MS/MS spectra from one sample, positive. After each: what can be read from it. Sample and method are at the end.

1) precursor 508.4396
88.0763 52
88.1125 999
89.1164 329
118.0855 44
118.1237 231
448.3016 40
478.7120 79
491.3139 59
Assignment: By mass alone: 118.1237 C6H16NO+, 88.1125 C5H14N+, 88.0763 C4H10NO+. Formula: undetermined. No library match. tR 4.8 min.

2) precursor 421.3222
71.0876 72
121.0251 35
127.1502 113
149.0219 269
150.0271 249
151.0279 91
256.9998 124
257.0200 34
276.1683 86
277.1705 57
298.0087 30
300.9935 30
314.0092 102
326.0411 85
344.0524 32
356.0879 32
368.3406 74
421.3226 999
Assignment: Tentative composition C26H43O4+. What was isolated is the M+2 isotope of that ion. tR 4.9 min.

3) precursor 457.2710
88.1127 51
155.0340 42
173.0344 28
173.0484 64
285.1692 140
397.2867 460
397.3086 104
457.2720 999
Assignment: Tentatively Diisononyl phthalate, CC(C)CCCCCCOC(=O)c1ccccc1C(=O)OCCCCCCC(C)C or a related isomer (C26H42O4, [M+K]+). Likely class: Benzene and substituted derivatives. This ion alone may not settle the call. Confidence 0.67. tR 4.9 min.
Peak assignments: 457.2720: precursor; 155.0340: C7H7O4+

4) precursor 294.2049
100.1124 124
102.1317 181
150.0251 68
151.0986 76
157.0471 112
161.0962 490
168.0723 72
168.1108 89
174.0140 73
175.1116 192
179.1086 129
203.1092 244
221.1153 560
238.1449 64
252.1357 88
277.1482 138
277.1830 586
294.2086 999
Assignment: Likely formula C17H27NO3 ([M+H]+, ion C17H28NO3+). tR 5.0 min.

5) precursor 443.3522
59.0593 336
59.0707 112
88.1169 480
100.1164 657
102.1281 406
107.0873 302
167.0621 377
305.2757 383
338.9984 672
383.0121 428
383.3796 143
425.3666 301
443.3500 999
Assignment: By mass alone: 102.1281 C6H16N+, 59.0593 C2H7N2+. Formula: undetermined. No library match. tR 5.3 min.

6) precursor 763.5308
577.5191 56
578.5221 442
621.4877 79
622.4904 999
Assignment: Tentative composition C40H77NO10P+. What was isolated is the M+1 isotope of that ion. tR 5.7 min.

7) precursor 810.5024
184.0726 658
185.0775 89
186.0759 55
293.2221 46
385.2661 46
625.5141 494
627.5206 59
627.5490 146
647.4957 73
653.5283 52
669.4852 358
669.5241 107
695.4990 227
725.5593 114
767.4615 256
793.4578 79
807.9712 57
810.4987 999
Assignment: Tentative composition C45H74NNaO8P+. Likely class: Glycerophospholipids. This ion alone may not settle the call. Confidence 0.87. tR 5.9 min.
Peak assignments: 810.4987: precursor; 767.4615: C43H69NaO8P+; 695.4990: C40H72O7P+; 669.4852: C43H66NaO4+; 627.5490: C43H72NaO+

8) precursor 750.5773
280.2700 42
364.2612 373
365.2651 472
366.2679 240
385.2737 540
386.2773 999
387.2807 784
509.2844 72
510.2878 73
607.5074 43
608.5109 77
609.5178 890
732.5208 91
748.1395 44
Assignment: A weak lead: HexCer 36:1;O2, C42H81NO8, [M+Na]+. This ion alone may not settle the call. Confidence 0.66. tR 6.5 min.
Peak assignments: 608.5109: C33H70NO8+; 365.2651: C20H38NaO4+

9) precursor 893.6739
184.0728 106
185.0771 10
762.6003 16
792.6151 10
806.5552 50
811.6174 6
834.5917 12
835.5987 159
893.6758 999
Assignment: Likely formula C51H90NO8P ([M+NH4]+, ion C51H94N2O8P+). Confidence 0.71. tR 8.2 min.
Peak assignments: 893.6758: precursor; 835.5987: C47H84N2O8P+; 184.0728: C5H15NO4P+

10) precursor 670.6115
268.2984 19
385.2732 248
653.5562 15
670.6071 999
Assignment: Composition C42H81NNaO3+; not identified further. This ion alone may not settle the call. tR 8.4 min.

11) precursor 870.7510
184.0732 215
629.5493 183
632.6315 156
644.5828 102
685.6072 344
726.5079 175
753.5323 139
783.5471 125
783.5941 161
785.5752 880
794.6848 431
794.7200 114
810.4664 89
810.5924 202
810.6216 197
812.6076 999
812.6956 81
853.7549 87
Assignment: Tentative composition C55H100NO6+. tR 8.4 min.

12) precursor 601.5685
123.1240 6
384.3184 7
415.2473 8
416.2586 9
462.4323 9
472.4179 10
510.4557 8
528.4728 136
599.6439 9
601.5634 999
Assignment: Tentative formulas, best first: C44H73+, score 0.34. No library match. tR 8.4 min.

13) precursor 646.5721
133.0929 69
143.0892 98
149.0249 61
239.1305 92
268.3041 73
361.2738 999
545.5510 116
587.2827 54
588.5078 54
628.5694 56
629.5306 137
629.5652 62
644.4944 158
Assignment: Tentative composition C41H76NO4+. tR 8.5 min.
Peak assignments: 628.5694: C41H74NO3+; 361.2738: C23H37O3+

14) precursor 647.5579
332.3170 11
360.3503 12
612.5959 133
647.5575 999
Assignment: Tentative composition C39H76NaO5+. tR 8.8 min.

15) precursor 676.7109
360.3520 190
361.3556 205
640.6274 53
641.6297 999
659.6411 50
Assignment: Reads as inorganic or metal-containing ion. Confidence 0.80. tR 9.2 min.

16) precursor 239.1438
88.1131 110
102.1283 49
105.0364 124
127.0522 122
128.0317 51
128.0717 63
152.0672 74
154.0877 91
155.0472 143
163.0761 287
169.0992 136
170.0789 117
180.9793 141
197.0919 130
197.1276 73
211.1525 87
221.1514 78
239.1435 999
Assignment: By mass alone: 102.1283 C6H16N+, 88.1131 C5H14N+. Formula: undetermined. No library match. tR 10.0 min.

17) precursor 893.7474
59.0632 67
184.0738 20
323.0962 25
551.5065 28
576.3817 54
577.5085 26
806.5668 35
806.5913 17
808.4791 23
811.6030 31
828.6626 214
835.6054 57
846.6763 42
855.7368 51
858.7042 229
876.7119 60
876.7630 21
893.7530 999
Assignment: Tentative composition C56H102NaO6+. This ion alone may not settle the call. tR 10.5 min.

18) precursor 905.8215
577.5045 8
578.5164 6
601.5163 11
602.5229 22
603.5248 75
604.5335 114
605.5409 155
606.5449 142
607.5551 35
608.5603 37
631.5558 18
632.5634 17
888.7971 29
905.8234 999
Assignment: Tentative composition C56H109N2O6+. This ion alone may not settle the call. Confidence 0.60. tR 10.6 min.
Peak assignments: 905.8234: precursor; 888.7971: C56H106NO6+; 632.5634: C40H74NO4+; 631.5558: C40H73NO4+•; 608.5603: C38H74NO4+; 606.5449: C38H72NO4+; 605.5409: C38H71NO4+•; 604.5335: C38H70NO4+; 603.5248: C38H69NO4+•; 601.5163: C34H69N2O6+; 578.5164: C36H68NO4+

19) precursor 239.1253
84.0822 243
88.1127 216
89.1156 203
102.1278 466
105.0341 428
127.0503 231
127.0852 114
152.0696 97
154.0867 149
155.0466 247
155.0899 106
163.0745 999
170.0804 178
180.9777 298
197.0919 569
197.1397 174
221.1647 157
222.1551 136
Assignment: By mass alone: 102.1278 C6H16N+. Formula: undetermined. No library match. tR 12.4 min.

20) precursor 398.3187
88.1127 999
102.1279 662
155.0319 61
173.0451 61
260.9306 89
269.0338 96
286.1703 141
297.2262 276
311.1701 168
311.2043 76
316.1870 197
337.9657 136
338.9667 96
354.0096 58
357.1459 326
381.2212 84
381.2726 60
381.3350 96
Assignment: By mass alone: 102.1279 C6H16N+, 88.1127 C5H14N+. Formula: undetermined. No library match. tR 12.5 min.

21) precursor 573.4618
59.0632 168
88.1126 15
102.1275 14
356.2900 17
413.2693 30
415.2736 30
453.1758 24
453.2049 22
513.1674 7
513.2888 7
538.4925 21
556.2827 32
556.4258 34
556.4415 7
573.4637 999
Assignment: By mass alone: 102.1275 C6H16N+, 88.1126 C5H14N+. Formula: undetermined. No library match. tR 12.6 min.

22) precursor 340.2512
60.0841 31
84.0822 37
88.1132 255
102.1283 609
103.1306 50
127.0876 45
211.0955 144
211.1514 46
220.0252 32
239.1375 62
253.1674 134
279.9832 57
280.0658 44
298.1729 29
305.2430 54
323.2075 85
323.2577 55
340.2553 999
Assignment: By mass alone: 127.0876 C6H11N2O+, 102.1283 C6H16N+, 88.1132 C5H14N+. Formula: undetermined. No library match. tR 12.7 min.

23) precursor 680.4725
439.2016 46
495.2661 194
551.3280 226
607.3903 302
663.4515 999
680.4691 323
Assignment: Likely Tris(2,4-di-tert-butylphenyl)phosphate, CC(C)(C)c1ccc(OP(=O)(Oc2ccc(C(C)(C)C)cc2C(C)(C)C)Oc2ccc(C(C)(C)C)cc2C(C)(C)C)c(C(C)(C)C)c1 or a close isomer (C42H63O4P, [M+NH4]+). Likely class: Organic phosphoric acids and derivatives. Confidence 0.78. tR 13.1 min.
Peak assignments: 663.4515: C42H64O4P+; 607.3903: C38H56O4P+; 551.3280: C34H48O4P+; 495.2661: C30H40O4P+; 439.2016: C26H32O4P+
Structure candidates for C42H63O4P [M+NH4]+, most likely first: Tris(2,4-di-tert-butylphenyl)phosphate, CC(C)(C)c1ccc(OP(=O)(Oc2ccc(C(C)(C)C)cc2C(C)(C)C)Oc2ccc(C(C)(C)C)cc2C(C)(C)C)c(C(C)(C)C)c1: 0.36; tris(3,5-ditert-butylphenyl) phosphate, CC(C)(C)c1cc(OP(=O)(Oc2cc(C(C)(C)C)cc(C(C)(C)C)c2)Oc2cc(C(C)(C)C)cc(C(C)(C)C)c2)cc(C(C)(C)C)c1: 0.04; something else: 0.60

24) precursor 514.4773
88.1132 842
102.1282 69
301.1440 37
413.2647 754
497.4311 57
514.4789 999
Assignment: By mass alone: 102.1282 C6H16N+, 88.1132 C5H14N+. Formula: undetermined. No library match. tR 13.1 min.

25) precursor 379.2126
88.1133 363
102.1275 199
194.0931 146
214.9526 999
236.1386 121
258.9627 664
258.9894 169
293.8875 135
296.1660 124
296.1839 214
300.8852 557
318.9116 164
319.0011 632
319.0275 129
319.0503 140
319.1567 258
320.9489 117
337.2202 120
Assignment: By mass alone: 102.1275 C6H16N+, 88.1133 C5H14N+. Formula: undetermined. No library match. tR 13.9 min.

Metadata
Species: Mus musculus
This injection: enos background: +/+; material: retina; health: diabetic; genotype: db/db
Data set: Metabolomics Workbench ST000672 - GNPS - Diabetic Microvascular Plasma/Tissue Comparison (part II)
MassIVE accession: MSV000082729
